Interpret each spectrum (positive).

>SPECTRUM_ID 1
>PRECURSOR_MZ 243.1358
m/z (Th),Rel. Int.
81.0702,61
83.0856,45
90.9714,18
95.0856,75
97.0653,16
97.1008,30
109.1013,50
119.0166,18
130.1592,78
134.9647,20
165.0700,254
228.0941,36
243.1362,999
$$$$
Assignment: Ion formula C14H20NaO2+; adduct and structure open. Another ion of the same compound would help confirm this. RT 10.2 min.

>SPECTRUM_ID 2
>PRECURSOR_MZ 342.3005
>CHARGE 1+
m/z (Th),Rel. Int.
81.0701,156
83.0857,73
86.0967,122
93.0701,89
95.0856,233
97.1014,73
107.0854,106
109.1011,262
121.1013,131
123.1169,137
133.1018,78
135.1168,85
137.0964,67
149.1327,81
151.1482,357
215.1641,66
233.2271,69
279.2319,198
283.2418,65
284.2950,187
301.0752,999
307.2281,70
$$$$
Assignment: Ion C20H40NO3+, likely [M+NH4]+ of C20H36O3; structure open. Estimated probability 0.79. RT 10.3 min.
Peak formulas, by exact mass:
- 284.2950 C18H38NO+ loss of C2H2O2
- 279.2319 C18H31O2+ loss of C2H9NO
- 233.2271 C17H29+
- 215.1641 C12H23O3+
- 151.1482 C11H19+
- 149.1327 C11H17+
- 137.0964 C9H13O+
- 135.1168 C10H15+
- 133.1018 C10H13+
- 123.1169 C9H15+
- 121.1013 C9H13+
- 109.1011 C8H13+
- 107.0854 C8H11+
- 97.1014 C7H13+
- 95.0856 C7H11+
- 93.0701 C7H9+
- 83.0857 C6H11+
- 81.0701 C6H9+

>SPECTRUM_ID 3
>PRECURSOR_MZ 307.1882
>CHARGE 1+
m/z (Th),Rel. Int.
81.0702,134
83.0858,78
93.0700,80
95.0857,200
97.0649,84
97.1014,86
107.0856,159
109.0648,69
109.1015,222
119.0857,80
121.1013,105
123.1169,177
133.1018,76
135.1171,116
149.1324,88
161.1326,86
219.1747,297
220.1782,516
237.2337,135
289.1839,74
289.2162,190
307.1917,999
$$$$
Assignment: Ion C16H28NaO4+, likely [M+Na]+ of C16H28O4; structure open. This scan alone may not settle the call. Estimated probability 0.82. RT 10.3 min.
Peak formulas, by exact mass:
- 307.1917 precursor
- 219.1747 C15H23O+ loss of CH5NaO3
- 161.1326 C12H17+
- 149.1324 C11H17+
- 135.1171 C10H15+
- 133.1018 C10H13+
- 123.1169 C9H15+
- 121.1013 C9H13+
- 119.0857 C9H11+
- 109.1015 C8H13+
- 109.0648 C7H9O+
- 107.0856 C8H11+
- 97.1014 C7H13+
- 97.0649 C6H9O+
- 95.0857 C7H11+
- 93.0700 C7H9+
- 83.0858 C6H11+
- 81.0702 C6H9+

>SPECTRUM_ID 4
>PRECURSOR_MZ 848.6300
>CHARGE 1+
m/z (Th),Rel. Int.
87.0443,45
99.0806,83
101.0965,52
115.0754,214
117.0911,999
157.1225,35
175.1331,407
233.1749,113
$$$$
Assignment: [M+NH4]+ of C42H86O15, probably CC(O)COC(C)COC(C)COC(C)COC(C)COC(C)COC(C)COC(C)COC(C)COC(C)COC(C)COC(C)COC(C)COC(C)CO. Class: Organooxygen compounds. Estimated probability 0.78. RT 10.3 min.
Peak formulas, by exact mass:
- 233.1749 C12H25O4+
- 175.1331 C9H19O3+
- 117.0911 C6H13O2+
- 115.0754 C6H11O2+
- 101.0965 C6H13O+
- 99.0806 C6H11O+
- 87.0443 C4H7O2+
Ranked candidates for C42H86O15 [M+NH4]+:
- CC(O)COC(C)COC(C)COC(C)COC(C)COC(C)COC(C)COC(C)COC(C)COC(C)COC(C)COC(C)COC(C)COC(C)CO 78%
- not listed 22%

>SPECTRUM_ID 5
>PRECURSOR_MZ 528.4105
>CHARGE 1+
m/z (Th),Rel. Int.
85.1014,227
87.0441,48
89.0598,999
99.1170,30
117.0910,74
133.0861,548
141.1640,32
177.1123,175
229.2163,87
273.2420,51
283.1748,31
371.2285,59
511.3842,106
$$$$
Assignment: [M+NH4]+ of C26H54O9; a weak lead is CCCCCCCCCCOCCOCCOCCOCCOCCOCCOCCOCCO or something close to it. Class: Organooxygen compounds. Estimated probability 0.70. RT 10.3 min.
Peak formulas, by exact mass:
- 511.3842 C26H55O9+ loss of NH3
- 371.2285 C16H35O9+
- 273.2420 C16H33O3+
- 229.2163 C14H29O2+
- 177.1123 C8H17O4+
- 133.0861 C6H13O3+
- 117.0910 C6H13O2+
- 89.0598 C4H9O2+
- 87.0441 C4H7O2+
- 85.1014 C6H13+
Ranked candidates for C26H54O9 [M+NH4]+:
- CCCCCCCCCCOCCOCCOCCOCCOCCOCCOCCOCCO 70%
- not listed 30%

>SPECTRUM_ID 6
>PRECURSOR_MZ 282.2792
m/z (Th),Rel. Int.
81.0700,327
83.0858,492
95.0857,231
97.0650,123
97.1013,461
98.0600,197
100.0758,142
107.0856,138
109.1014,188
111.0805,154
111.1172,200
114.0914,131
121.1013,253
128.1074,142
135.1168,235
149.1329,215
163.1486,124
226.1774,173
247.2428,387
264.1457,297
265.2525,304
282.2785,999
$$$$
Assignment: A weak lead: FA 18:1 amide, C18H35NO, [M+H]+. Estimated probability 0.51. RT 10.3 min.
Peak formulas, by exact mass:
- 282.2785 precursor
- 265.2525 C18H33O+ loss of NH3
- 247.2428 C18H31+ loss of H2O + NH3
- 149.1329 C11H17+
- 135.1168 C10H15+
- 128.1074 C7H14NO+
- 121.1013 C9H13+
- 114.0914 C6H12NO+
- 111.1172 C8H15+
- 111.0805 C7H11O+
- 109.1014 C8H13+
- 107.0856 C8H11+
- 100.0758 C5H10NO+
- 98.0600 C5H8NO+
- 97.1013 C7H13+
- 97.0650 C6H9O+
- 95.0857 C7H11+
- 83.0858 C6H11+
- 81.0700 C6H9+

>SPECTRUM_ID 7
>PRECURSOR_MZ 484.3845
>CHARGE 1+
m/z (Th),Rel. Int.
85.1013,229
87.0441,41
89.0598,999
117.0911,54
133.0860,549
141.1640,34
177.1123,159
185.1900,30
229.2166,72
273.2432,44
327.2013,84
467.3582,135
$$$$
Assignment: [M+NH4]+ of C24H50O8; a weak lead is CCCCCCCCCCOCCOCCOCCOCCOCCOCCOCCO or something close to it. Class: Organooxygen compounds. Estimated probability 0.66. RT 10.3 min.
Peak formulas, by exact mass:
- 467.3582 C24H51O8+ loss of NH3
- 327.2013 C14H31O8+
- 229.2166 C14H29O2+
- 177.1123 C8H17O4+
- 133.0860 C6H13O3+
- 117.0911 C6H13O2+
- 89.0598 C4H9O2+
- 87.0441 C4H7O2+
- 85.1013 C6H13+
Ranked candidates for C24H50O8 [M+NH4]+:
- CCCCCCCCCCOCCOCCOCCOCCOCCOCCOCCO 66%
- not listed 34%

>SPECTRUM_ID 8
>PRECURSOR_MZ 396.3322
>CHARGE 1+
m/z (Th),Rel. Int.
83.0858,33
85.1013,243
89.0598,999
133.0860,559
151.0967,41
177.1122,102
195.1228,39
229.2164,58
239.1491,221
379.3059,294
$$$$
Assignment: [M+NH4]+ of C20H42O6; a weak lead is 2-[2-[2-[2-(2-decoxyethoxy)ethoxy]ethoxy]ethoxy]ethanol, CCCCCCCCCCOCCOCCOCCOCCOCCO or something close to it. Class: Organooxygen compounds. Estimated probability 0.51. RT 10.4 min.
Peak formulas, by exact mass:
- 379.3059 C20H43O6+ loss of NH3
- 239.1491 C10H23O6+
- 177.1122 C8H17O4+
- 151.0967 C6H15O4+
- 133.0860 C6H13O3+
- 89.0598 C4H9O2+
- 85.1013 C6H13+
Ranked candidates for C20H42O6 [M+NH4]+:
- 2-[2-[2-[2-(2-decoxyethoxy)ethoxy]ethoxy]ethoxy]ethanol, CCCCCCCCCCOCCOCCOCCOCCOCCO 51%
- CCCCC(C)CCCCOCCOCCOCCOCCOCCO 6%
- CCCCCCC(C)CCOCCOCCOCCOCCOCCO 5%
- CC(C)CCCCCCCOCCOCCOCCOCCOCCO 4%
- CCCCCC(C)CCCOCCOCCOCCOCCOCCO 4%
- not listed 30%

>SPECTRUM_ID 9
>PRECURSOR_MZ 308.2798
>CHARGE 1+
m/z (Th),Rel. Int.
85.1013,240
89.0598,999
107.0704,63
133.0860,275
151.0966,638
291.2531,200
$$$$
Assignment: [M+NH4]+ of C16H34O4; a weak lead is 2-[2-(2-decoxyethoxy)ethoxy]ethanol, CCCCCCCCCCOCCOCCOCCO or something close to it. Class: Organooxygen compounds. Estimated probability 0.56. RT 10.4 min.
Peak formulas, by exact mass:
- 291.2531 C16H35O4+ loss of NH3
- 151.0966 C6H15O4+
- 107.0704 C4H11O3+
- 85.1013 C6H13+
Ranked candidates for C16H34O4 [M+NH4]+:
- 2-[2-(2-decoxyethoxy)ethoxy]ethanol, CCCCCCCCCCOCCOCCOCCO 56%
- 2-[2-[2-(8-methylnonoxy)ethoxy]ethoxy]ethanol, CC(C)CCCCCCCOCCOCCOCCO 11%
- not listed 33%

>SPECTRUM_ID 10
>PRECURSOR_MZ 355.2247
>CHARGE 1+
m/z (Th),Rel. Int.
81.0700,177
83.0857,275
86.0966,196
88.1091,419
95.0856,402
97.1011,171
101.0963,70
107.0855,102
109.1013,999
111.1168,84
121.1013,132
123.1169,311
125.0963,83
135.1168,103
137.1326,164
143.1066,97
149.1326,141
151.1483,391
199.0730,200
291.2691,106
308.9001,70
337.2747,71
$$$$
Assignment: Fragments with one fitting formula: 151.1483 C11H19+, 149.1326 C11H17+, 143.1066 C8H15O2+, 137.1326 C10H17+, 135.1168 C10H15+, 125.0963 C8H13O+, 123.1169 C9H15+, 121.1013 C9H13+, 111.1168 C8H15+, 109.1013 C8H13+, 107.0855 C8H11+, 101.0963 C6H13O+, 97.1011 C7H13+, 95.0856 C7H11+, 86.0966 C5H12N+, 83.0857 C6H11+, 81.0700 C6H9+. RT 10.4 min.

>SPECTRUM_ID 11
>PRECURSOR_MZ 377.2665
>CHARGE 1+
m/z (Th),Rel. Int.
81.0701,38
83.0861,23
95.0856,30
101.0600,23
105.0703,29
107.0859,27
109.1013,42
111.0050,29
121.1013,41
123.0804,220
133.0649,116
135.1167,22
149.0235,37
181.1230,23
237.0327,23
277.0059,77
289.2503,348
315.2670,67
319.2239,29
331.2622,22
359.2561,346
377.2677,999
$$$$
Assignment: Ion C21H38NaO4+, likely [M+Na]+ of C21H38O4; structure open. Estimated probability 0.90. RT 10.4 min.
Peak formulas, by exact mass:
- 377.2677 precursor
- 359.2561 C21H36NaO3+ loss of H2O
- 319.2239 C18H32NaO3+ loss of C3H6O
- 315.2670 C20H36NaO+ loss of CH2O3
- 289.2503 C18H34NaO+ loss of C3H4O3
- 181.1230 C11H17O2+
- 135.1167 C10H15+
- 133.0649 C9H9O+
- 123.0804 C8H11O+
- 121.1013 C9H13+
- 111.0050 C3H4NaO3+
- 109.1013 C8H13+
- 107.0859 C8H11+
- 105.0703 C8H9+
- 101.0600 C5H9O2+
- 95.0856 C7H11+
- 83.0861 C6H11+
- 81.0701 C6H9+
Ranked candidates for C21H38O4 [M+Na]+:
- Rioprostil, CCCCC(C)(O)CC=CC1C(O)CC(=O)C1CCCCCCCO 12%
- CCCCC(CC)CC(C)=CC1(CC)CC(CC)C(CC(=O)O)OO1 6%
- not listed 82%

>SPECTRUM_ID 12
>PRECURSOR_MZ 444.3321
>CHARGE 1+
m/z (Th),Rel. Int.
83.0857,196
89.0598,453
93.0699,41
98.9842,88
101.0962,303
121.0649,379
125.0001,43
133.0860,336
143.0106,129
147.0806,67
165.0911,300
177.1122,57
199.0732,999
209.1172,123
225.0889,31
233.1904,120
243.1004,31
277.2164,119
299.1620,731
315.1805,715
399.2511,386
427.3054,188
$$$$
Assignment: Ion formula C24H46NO6+; adduct and structure open. Class: Benzene and substituted derivatives. Estimated probability 1.00. RT 10.4 min.
Peak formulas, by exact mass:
- 427.3054 C24H43O6+ loss of NH3
- 315.1805 C16H27O6+
- 233.1904 C16H25O+
- 209.1172 C12H17O3+
- 165.0911 C10H13O2+
- 147.0806 C10H11O+
- 121.0649 C8H9O+
- 101.0962 C6H13O+
- 93.0699 C7H9+
- 83.0857 C6H11+

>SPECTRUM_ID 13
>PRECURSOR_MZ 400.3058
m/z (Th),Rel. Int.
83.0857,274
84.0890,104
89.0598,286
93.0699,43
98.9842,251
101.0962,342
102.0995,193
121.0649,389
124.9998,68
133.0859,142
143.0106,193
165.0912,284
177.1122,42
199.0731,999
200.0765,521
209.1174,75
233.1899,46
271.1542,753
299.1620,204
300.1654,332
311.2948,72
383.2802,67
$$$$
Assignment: Ion C22H42NO5+, likely [M+NH4]+ of C22H38O5; structure open. Much of the strong signal is not assigned to this ion. RT 10.5 min.

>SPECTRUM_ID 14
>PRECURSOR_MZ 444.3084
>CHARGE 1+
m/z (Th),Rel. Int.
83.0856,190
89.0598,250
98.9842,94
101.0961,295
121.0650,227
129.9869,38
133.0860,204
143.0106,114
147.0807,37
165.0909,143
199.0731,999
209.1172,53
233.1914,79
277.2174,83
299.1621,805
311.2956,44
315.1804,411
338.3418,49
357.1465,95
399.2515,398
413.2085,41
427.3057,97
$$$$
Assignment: Ion formula probably C20H47NO7P+. This scan alone may not settle the call. Estimated probability 0.83. RT 10.5 min.
Peak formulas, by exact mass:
- 399.2515 C18H40O7P+ loss of C2H7N
- 299.1621 C12H28O6P+
- 277.2174 C18H29O2+
- 209.1172 C12H17O3+
- 199.0731 C6H16O5P+
- 165.0909 C10H13O2+
- 143.0106 C2H8O5P+
- 133.0860 C6H13O3+
- 121.0650 C8H9O+
- 101.0961 C6H13O+
- 98.9842 H4O4P+
- 89.0598 C4H9O2+
- 83.0856 C6H11+

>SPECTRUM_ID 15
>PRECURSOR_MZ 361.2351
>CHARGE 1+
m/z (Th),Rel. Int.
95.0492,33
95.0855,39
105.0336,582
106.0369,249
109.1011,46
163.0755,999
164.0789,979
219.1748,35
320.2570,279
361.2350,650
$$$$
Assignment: Ion formula probably C20H34NaO4+. Estimated probability 0.73. RT 10.5 min.
Peak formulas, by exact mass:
- 361.2350 precursor
- 163.0755 C10H11O2+
- 109.1011 C8H13+
- 105.0336 C7H5O+

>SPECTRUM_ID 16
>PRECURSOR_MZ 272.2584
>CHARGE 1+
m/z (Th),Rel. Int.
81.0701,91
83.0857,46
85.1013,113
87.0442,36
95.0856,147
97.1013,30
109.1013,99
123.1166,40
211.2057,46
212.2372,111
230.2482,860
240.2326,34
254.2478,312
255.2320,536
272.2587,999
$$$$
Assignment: [M+H]+ of C16H33NO2; probably Myristoyl Ethanolamide, CCCCCCCCCCCCCC(=O)NCCO or a near isomer. Class: Organonitrogen compounds. Estimated probability 0.72. RT 10.5 min.
Peak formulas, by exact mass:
- 272.2587 precursor
- 255.2320 C16H31O2+ loss of NH3
- 254.2478 C16H32NO+ loss of H2O
- 230.2482 C14H32NO+ loss of C2H2O
- 212.2372 C14H30N+ loss of C2H4O2
- 211.2057 C14H27O+ loss of C2H7NO
- 123.1166 C9H15+
- 109.1013 C8H13+
- 95.0856 C7H11+
- 87.0442 C4H7O2+
- 85.1013 C6H13+
- 83.0857 C6H11+
- 81.0701 C6H9+
Ranked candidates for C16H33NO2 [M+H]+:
- Myristoyl Ethanolamide, CCCCCCCCCCCCCC(=O)NCCO 13%
- not listed 87%

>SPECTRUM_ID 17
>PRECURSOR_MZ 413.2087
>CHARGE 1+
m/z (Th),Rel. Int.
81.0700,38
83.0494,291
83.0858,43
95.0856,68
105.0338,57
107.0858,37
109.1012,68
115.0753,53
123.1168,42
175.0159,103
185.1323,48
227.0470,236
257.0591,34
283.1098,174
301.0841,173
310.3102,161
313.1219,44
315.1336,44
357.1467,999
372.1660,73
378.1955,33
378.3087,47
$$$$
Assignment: Ion formula probably C21H34O6P+. Estimated probability 0.53. RT 10.5 min.
Peak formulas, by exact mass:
- 357.1467 C17H26O6P+ loss of C4H8
- 301.0841 C13H18O6P+
- 283.1098 C14H20O4P+
- 227.0470 C10H12O4P+
- 185.1323 C14H17+
- 175.0159 C6H8O4P+
- 123.1168 C9H15+
- 115.0753 C6H11O2+
- 109.1012 C8H13+
- 105.0338 C7H5O+
- 95.0856 C7H11+
- 83.0858 C6H11+
- 83.0494 C5H7O+

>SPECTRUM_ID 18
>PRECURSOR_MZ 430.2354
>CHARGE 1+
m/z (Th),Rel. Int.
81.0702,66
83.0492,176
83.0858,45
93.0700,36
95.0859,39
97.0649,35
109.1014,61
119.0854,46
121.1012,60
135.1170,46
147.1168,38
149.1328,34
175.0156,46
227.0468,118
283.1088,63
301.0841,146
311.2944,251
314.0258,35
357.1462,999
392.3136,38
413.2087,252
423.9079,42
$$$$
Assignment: Ion formula probably C21H37NO6P+. Estimated probability 0.55. RT 10.5 min.
Peak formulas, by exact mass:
- 413.2087 C21H34O6P+ loss of NH3
- 357.1462 C17H26O6P+ loss of C4H11N
- 301.0841 C13H18O6P+
- 283.1088 C14H20O4P+
- 227.0468 C10H12O4P+
- 175.0156 C6H8O4P+
- 135.1170 C10H15+
- 121.1012 C9H13+
- 119.0854 C9H11+
- 109.1014 C8H13+
- 83.0858 C6H11+
- 83.0492 C5H7O+
- 81.0702 C6H9+

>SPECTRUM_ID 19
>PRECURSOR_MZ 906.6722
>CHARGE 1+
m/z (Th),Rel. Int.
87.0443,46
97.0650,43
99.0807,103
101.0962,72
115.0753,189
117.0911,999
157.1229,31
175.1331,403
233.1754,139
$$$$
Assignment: [M+NH4]+ of C45H92O16, probably CC(O)COC(C)COC(C)COC(C)COC(C)COC(C)COC(C)COC(C)COC(C)COC(C)COC(C)COC(C)COC(C)COC(C)COC(C)CO. Class: Organooxygen compounds. Estimated probability 0.77. RT 10.5 min.
Peak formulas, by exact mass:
- 233.1754 C12H25O4+
- 175.1331 C9H19O3+
- 117.0911 C6H13O2+
- 115.0753 C6H11O2+
- 101.0962 C6H13O+
- 99.0807 C6H11O+
- 97.0650 C6H9O+
- 87.0443 C4H7O2+
Ranked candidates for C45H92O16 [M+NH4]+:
- CC(O)COC(C)COC(C)COC(C)COC(C)COC(C)COC(C)COC(C)COC(C)COC(C)COC(C)COC(C)COC(C)COC(C)COC(C)CO 77%
- not listed 23%

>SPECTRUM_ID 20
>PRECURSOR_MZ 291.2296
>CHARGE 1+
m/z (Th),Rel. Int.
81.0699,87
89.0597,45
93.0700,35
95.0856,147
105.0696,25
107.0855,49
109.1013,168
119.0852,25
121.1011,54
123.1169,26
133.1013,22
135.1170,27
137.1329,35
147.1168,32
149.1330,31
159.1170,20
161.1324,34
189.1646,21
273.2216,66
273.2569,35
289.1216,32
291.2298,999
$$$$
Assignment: Ion C17H32NaO2+, likely [M+Na]+ of C17H32O2; structure open. Another ion of the same compound would help confirm this. Estimated probability 0.78. RT 10.6 min.
Peak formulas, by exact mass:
- 291.2298 precursor
- 189.1646 C14H21+
- 149.1330 C11H17+
- 147.1168 C11H15+
- 137.1329 C10H17+
- 135.1170 C10H15+
- 133.1013 C10H13+
- 123.1169 C9H15+
- 121.1011 C9H13+
- 119.0852 C9H11+
- 109.1013 C8H13+
- 107.0855 C8H11+
- 105.0696 C8H9+
- 95.0856 C7H11+
- 93.0700 C7H9+
- 81.0699 C6H9+

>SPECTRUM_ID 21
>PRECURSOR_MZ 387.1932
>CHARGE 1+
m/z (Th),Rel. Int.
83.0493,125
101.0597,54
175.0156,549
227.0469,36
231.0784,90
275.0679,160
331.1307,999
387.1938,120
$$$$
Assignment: Neutral losses: C4H8 to 331.1307. Ranked ion formulas (unconfirmed): C19H32O6P+, score 0.53; C24H28NaO3+, score 0.08. Assuming C19H32O6P+: assigned ions: 331.1307 C15H24O6P+, 275.0679 C11H16O6P+, 231.0784 C10H16O4P+, 175.0156 C6H8O4P+, 101.0597 C5H9O2+, 83.0493 C5H7O+. RT 10.6 min.

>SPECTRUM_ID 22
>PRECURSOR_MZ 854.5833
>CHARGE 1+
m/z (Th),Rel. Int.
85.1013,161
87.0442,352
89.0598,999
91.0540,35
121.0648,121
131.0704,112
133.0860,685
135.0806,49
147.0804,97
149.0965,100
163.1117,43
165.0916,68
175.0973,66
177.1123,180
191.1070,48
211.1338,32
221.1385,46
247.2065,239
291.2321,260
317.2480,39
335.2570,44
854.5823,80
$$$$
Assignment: [M+NH4]+ of C43H80O15; a weak lead is CCCCCCCCCc1ccc(OCCOCCOCCOCCOCCOCCOCCOCCOCCOCCOCCOCCOCCOCCO)cc1 or something close to it. Estimated probability 0.52. RT 10.6 min.
Peak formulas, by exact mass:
- 854.5823 precursor
- 291.2321 C19H31O2+
- 247.2065 C17H27O+
- 221.1385 C10H21O5+
- 191.1070 C12H15O2+
- 177.1123 C8H17O4+
- 175.0973 C8H15O4+
- 165.0916 C10H13O2+
- 163.1117 C11H15O+
- 149.0965 C10H13O+
- 147.0804 C10H11O+
- 135.0806 C9H11O+
- 133.0860 C6H13O3+
- 131.0704 C6H11O3+
- 121.0648 C8H9O+
- 89.0598 C4H9O2+
- 87.0442 C4H7O2+
- 85.1013 C6H13+
Ranked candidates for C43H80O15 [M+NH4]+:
- CCCCCCCCCc1ccc(OCCOCCOCCOCCOCCOCCOCCOCCOCCOCCOCCOCCOCCOCCO)cc1 33%
- CCC(C)CCC(CC)c1ccc(OCCOCCOCCOCCOCCOCCOCCOCCOCCOCCOCCOCCOCCOCCO)cc1 6%
- CCCCCCC(C)(C)c1ccc(OCCOCCOCCOCCOCCOCCOCCOCCOCCOCCOCCOCCOCCOCCO)cc1 4%
- not listed 57%

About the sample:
Source given for the study: environmental samples
Mass spectrometer: Q Exactive
Study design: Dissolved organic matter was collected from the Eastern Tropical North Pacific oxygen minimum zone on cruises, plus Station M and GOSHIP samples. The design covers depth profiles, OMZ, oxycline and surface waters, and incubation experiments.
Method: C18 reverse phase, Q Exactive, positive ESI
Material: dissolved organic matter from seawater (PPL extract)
Extract: solid phase extraction (PPL), methanol
Dataset: Lab ETNP 2017 and 2018
